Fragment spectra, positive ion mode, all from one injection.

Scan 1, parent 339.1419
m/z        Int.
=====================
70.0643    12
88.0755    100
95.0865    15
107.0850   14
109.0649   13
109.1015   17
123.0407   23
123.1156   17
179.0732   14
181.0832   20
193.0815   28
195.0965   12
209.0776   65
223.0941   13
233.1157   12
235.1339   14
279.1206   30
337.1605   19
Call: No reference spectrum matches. No formula scored well. Neutral losses: C2H4O2 to 279.1206. Small ions: 123.1156 C9H15+, 109.1015 C8H13+, 109.0649 C7H9O+, 107.0850 C8H11+, 88.0755 C4H10NO+, 70.0643 C4H8N+. RT = 548 s

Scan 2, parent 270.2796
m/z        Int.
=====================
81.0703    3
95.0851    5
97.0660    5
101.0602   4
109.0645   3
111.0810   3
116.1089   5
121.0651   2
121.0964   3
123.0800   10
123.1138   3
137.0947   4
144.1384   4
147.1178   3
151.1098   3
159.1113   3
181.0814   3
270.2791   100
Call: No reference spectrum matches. No formula scored well. Small ions: 144.1384 C8H18NO+. RT = 525 s

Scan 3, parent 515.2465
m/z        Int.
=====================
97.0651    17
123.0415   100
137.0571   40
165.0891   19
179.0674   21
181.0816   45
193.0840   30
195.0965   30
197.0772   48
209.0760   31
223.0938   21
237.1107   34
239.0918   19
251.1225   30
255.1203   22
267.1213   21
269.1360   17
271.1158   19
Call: Tentative composition C21H35N6O9+. The call may need more than this one scan. Confidence 0.78. RT = 631 s.
Peak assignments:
  m/z 269.1360 C10H17N6O3+
  m/z 267.1213 C14H19O5+
  m/z 255.1203 C9H15N6O3+
  m/z 251.1225 C9H19N2O6+
  m/z 223.0938 C8H11N6O2+
  m/z 165.0891 C8H11N3O+•
  m/z 97.0651 C6H9O+

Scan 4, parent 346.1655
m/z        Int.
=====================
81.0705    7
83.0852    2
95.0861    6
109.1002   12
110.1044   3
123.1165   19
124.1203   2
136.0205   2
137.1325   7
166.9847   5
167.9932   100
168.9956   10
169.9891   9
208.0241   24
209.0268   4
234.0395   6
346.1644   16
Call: Tentative composition C19H24NO5+. The call may need more than this one scan. Confidence 0.73. RT = 578 s.
Peak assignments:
  m/z 346.1644 precursor
  m/z 234.0395 C11H8NO5+ (C8H16 lost)
  m/z 208.0241 C9H6NO5+ (C10H18 lost)
  m/z 137.1325 C10H17+
  m/z 123.1165 C9H15+
  m/z 109.1002 C8H13+
  m/z 95.0861 C7H11+
  m/z 81.0705 C6H9+

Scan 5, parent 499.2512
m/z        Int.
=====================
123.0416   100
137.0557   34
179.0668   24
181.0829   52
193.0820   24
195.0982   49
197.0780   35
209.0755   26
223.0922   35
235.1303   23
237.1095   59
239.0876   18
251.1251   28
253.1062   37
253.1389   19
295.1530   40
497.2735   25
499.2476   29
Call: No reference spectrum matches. No formula scored well. RT = 596 s

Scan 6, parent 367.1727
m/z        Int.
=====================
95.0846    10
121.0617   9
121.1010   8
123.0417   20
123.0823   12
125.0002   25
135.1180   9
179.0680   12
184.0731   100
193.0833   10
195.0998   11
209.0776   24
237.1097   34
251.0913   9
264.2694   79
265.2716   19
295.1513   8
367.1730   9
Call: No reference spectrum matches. No formula scored well. Small ions: 121.1010 C9H13+, 95.0846 C7H11+. RT = 516 s

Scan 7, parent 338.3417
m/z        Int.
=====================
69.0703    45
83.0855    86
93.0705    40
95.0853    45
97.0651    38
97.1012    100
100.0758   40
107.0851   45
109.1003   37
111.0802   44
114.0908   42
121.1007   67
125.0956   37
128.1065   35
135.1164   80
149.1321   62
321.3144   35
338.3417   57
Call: C22H44NO+; most likely C22H43NO as [M+H]+. No structure assigned. Class: Fatty Acyls. Confidence 0.96. RT = 580 s.
Peak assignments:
  m/z 338.3417 precursor
  m/z 321.3144 C22H41O+ (NH3 lost)
  m/z 149.1321 C11H17+ (C11H27NO lost)
  m/z 135.1164 C10H15+
  m/z 128.1065 C7H14NO+
  m/z 125.0956 C8H13O+
  m/z 121.1007 C9H13+
  m/z 114.0908 C6H12NO+
  m/z 111.0802 C7H11O+
  m/z 109.1003 C8H13+
  m/z 107.0851 C8H11+
  m/z 100.0758 C5H10NO+
  m/z 97.1012 C7H13+
  m/z 97.0651 C6H9O+
  m/z 95.0853 C7H11+
  m/z 93.0705 C7H9+
  m/z 83.0855 C6H11+
  m/z 69.0703 C5H9+

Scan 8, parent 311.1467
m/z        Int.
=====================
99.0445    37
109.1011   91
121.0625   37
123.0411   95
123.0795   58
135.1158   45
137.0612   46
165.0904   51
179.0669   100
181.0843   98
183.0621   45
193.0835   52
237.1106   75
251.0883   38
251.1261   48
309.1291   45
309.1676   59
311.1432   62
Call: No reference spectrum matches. No formula scored well. Small ions: 135.1158 C10H15+, 109.1011 C8H13+, 99.0445 C5H7O2+. RT = 610 s

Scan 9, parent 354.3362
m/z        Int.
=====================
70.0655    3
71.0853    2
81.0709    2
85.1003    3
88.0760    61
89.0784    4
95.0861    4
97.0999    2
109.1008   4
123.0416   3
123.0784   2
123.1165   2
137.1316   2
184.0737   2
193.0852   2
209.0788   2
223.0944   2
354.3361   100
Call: C22H44NO2+; most likely C22H43NO2 as [M+H]+. No structure assigned. Confidence 0.87. RT = 570 s.
Peak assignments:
  m/z 354.3361 precursor
  m/z 109.1008 C8H13+
  m/z 95.0861 C7H11+
  m/z 88.0760 C4H10NO+
  m/z 85.1003 C6H13+
  m/z 70.0655 C4H8N+
Possible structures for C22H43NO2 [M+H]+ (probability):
  1-morpholin-4-yloctadecan-1-one, CCCCCCCCCCCCCCCCCC(=O)N1CCOCC1 0.27
  none of these 0.73

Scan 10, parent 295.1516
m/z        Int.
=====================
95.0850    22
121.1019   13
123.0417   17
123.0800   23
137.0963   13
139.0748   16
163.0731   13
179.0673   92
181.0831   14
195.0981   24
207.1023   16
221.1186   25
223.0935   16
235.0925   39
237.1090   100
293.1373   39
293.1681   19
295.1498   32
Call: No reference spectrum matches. No formula scored well. Small ions: 137.0963 C9H13O+, 95.0850 C7H11+. RT = 606 s

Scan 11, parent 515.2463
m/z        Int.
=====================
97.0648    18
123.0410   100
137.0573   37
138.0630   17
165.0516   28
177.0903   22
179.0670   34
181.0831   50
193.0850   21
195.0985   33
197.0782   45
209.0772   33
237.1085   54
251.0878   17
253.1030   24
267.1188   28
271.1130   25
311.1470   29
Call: Tentative composition C23H40NaO11+. This scan alone may not settle the call. Confidence 0.51. RT = 597 s.
Peak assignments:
  m/z 271.1130 C11H20NaO6+
  m/z 267.1188 C12H20NaO5+
  m/z 253.1030 C11H18NaO5+
  m/z 251.0878 C11H16NaO5+
  m/z 177.0903 C11H13O2+
  m/z 165.0516 C7H10NaO3+
  m/z 97.0648 C6H9O+

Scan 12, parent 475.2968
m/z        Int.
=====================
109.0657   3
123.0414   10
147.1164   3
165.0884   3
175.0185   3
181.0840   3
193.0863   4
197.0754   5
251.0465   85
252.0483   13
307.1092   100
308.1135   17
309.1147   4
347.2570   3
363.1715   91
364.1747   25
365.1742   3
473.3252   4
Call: C28H44O4P+; most likely C28H43O4P as [M+H]+. No structure assigned. Class: Organic phosphoric acids and derivatives. Confidence 0.88. RT = 498 s.
Peak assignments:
  m/z 363.1715 C20H28O4P+ (C8H16 lost)
  m/z 307.1092 C16H20O4P+ (C12H24 lost)
  m/z 251.0465 C12H12O4P+
Possible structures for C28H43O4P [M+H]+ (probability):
  bis(2,4-ditert-butylphenyl) hydrogen phosphate, CC(C)(C)c1ccc(OP(=O)(O)Oc2ccc(C(C)(C)C)cc2C(C)(C)C)c(C(C)(C)C)c1 0.30
  bis(2,6-ditert-butylphenyl) hydrogen phosphate, CC(C)(C)c1cccc(C(C)(C)C)c1OP(=O)(O)Oc1c(C(C)(C)C)cccc1C(C)(C)C 0.07
  CC(C)(C)CC(C)(C)c1ccc(OP(=O)(O)Oc2ccc(C(C)(C)CC(C)(C)C)cc2)cc1 0.04
  bis(3,5-ditert-butylphenyl) hydrogen phosphate, CC(C)(C)c1cc(OP(=O)(O)Oc2cc(C(C)(C)C)cc(C(C)(C)C)c2)cc(C(C)(C)C)c1 0.03
  none of these 0.56

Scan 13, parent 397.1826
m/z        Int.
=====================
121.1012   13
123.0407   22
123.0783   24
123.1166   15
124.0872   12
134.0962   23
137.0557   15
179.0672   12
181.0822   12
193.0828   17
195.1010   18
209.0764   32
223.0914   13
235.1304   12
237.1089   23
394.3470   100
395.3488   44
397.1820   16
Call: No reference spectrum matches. No formula scored well. Neutral losses: C6H10O5 to 235.1304. Small ions: 134.0962 C9H12N+, 123.1166 C9H15+, 121.1012 C9H13+. RT = 624 s

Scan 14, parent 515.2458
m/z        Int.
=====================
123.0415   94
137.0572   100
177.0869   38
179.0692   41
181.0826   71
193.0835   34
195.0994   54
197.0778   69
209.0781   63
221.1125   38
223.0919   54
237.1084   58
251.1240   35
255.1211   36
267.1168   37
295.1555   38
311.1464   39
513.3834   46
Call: Tentative composition C23H40NaO11+. This scan alone may not settle the call. Confidence 0.74. RT = 562 s.
Peak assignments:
  m/z 267.1168 C21H15+
  m/z 251.1240 C12H20NaO4+

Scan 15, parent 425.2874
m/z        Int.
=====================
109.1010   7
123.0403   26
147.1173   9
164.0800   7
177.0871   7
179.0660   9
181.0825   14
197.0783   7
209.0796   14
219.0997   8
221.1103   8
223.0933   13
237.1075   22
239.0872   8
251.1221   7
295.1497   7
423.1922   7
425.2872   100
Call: Tentative composition C22H42NaO6+. RT = 516 s

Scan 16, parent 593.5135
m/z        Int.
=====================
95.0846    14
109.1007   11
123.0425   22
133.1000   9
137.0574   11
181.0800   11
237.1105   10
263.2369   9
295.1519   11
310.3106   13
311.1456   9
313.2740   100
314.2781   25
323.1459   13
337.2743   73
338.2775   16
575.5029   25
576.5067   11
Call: C37H69O5+; most likely C37H68O5 as [M+H]+. No structure assigned. Class: Glycerolipids. Confidence 0.97. RT = 629 s.
Peak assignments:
  m/z 575.5029 C37H67O4+ (H2O lost)
  m/z 337.2743 C21H37O3+
  m/z 313.2740 C19H37O3+
  m/z 263.2369 C18H31O+
  m/z 133.1000 C10H13+
  m/z 109.1007 C8H13+
  m/z 95.0846 C7H11+

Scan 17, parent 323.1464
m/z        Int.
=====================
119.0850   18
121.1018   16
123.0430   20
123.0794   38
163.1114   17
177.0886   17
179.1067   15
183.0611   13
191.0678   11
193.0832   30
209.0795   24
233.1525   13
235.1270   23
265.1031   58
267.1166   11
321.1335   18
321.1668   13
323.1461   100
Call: Tentative composition C15H24NaO6+. Confidence 0.78. RT = 624 s.
Peak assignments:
  m/z 323.1461 precursor
  m/z 265.1031 C12H18NaO5+ (C3H6O lost)
  m/z 191.0678 C9H12NaO3+ (C6H12O3 lost)
  m/z 179.1067 C11H15O2+ (C4H9NaO4 lost)
  m/z 177.0886 C9H14NaO2+ (C6H10O4 lost)
  m/z 163.1114 C11H15O+ (C4H9NaO5 lost)
  m/z 121.1018 C9H13+
  m/z 119.0850 C9H11+

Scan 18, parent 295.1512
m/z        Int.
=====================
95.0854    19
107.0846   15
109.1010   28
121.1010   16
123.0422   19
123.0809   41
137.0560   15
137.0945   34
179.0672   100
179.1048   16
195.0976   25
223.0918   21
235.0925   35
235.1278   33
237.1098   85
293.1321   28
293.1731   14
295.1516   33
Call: Tentative composition C14H24NaO5+. The call may need more than this one scan. Confidence 0.71. RT = 640 s.
Peak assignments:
  m/z 295.1516 precursor
  m/z 235.0925 C11H16NaO4+ (C3H8O lost)
  m/z 179.1048 C9H16NaO2+ (C5H8O3 lost)
  m/z 121.1010 C9H13+ (C5H11NaO5 lost)
  m/z 109.1010 C8H13+ (C6H11NaO5 lost)
  m/z 107.0846 C8H11+ (C6H13NaO5 lost)
  m/z 95.0854 C7H11+
Possible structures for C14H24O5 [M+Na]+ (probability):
  CC(=O)OC1CC(C(C)(C)O)C(OC(C)=O)CC1C 0.20
  CC(=O)OCC(C)C1OCC(OC(C)=O)C(C)C1C 0.03
  CCC1(C(C)C)OC(OC(C)=O)C(OC(C)=O)C1C 0.03
  none of these 0.74

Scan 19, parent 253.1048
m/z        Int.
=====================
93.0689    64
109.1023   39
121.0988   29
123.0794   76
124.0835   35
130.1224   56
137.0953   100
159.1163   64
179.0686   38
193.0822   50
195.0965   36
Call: Tentative composition C11H18NaO5+. This scan alone may not settle the call. Confidence 0.71. RT = 503 s.
Peak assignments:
  m/z 137.0953 C9H13O+ (C2H5NaO4 lost)
  m/z 93.0689 C7H9+ (C4H9NaO5 lost)

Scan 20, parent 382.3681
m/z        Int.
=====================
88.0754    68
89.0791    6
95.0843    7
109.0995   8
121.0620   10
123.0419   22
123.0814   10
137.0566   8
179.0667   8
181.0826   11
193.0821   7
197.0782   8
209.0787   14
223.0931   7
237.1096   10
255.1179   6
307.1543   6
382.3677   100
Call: Tentative composition C24H48NO2+. This scan alone may not settle the call. RT = 610 s

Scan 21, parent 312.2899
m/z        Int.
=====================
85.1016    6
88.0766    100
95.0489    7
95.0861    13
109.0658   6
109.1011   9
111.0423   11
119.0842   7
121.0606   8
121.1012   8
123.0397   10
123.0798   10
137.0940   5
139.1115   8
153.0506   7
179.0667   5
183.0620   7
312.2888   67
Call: Composition C19H38NO2+; not identified further. This scan alone may not settle the call. RT = 513 s

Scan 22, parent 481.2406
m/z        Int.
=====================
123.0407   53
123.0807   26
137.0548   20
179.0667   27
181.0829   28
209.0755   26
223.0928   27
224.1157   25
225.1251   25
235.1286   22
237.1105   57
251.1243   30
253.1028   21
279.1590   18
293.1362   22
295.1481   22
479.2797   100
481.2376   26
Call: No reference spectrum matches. No formula scored well. RT = 603 s

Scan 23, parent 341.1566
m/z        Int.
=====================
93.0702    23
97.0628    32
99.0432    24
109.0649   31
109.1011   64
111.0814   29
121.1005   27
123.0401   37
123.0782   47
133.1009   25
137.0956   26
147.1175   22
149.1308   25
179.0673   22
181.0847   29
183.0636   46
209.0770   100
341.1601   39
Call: Tentative composition C15H26NaO7+. This ion alone may not settle the call. Confidence 0.69. RT = 629 s.
Peak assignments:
  m/z 341.1601 precursor
  m/z 147.1175 C11H15+ (C4H11NaO7 lost)
  m/z 137.0956 C9H13O+
  m/z 133.1009 C10H13+
  m/z 121.1005 C9H13+
  m/z 109.1011 C8H13+
  m/z 109.0649 C7H9O+
  m/z 99.0432 C5H7O2+
  m/z 97.0628 C4H10NaO+
  m/z 93.0702 C7H9+

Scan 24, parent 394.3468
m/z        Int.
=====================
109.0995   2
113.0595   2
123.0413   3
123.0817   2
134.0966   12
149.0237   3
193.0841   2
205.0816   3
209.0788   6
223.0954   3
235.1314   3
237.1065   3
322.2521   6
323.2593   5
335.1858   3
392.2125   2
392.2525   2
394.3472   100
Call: Tentatively DODPA, CC(C)(C)CC(C)(C)c1ccc(Nc2ccc(C(C)(C)CC(C)(C)C)cc2)cc1 (C28H43N, [M+H]+). RT = 621 s

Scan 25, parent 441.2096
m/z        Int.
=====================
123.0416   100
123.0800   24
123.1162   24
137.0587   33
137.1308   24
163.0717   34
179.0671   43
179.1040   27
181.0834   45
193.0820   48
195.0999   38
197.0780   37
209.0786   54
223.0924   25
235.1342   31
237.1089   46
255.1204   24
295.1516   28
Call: C20H34NaO9+; most likely C20H34O9 as [M+Na]+. No structure assigned. This scan alone may not settle the call. Confidence 0.81. RT = 616 s.
Peak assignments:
  m/z 295.1516 C14H24NaO5+ (C6H10O4 lost)
  m/z 255.1204 C11H20NaO5+ (C9H14O4 lost)
  m/z 223.0924 C10H16NaO4+
  m/z 179.1040 C9H16NaO2+
  m/z 163.0717 C8H12NaO2+
  m/z 123.1162 C9H15+

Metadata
Source given for the study: food metagenome
MS platform: maXis
Study design: Untargeted metabolomics of food samples from an Amazonian community along an urbanization gradient, compared with foods from a New York setting. Foods were extracted in ethanol and profiled by LC-MS/MS; no intervention design.
Preparation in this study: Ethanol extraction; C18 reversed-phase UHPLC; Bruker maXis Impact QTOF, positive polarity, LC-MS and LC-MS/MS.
Run details: method: C18 RP-UHPLC, maXis Impact, positive mode; setting: Amazon food; extract: ethanol; food: Pasta with cheese; material: food
Title: UrbanizationGradient Foods
Repository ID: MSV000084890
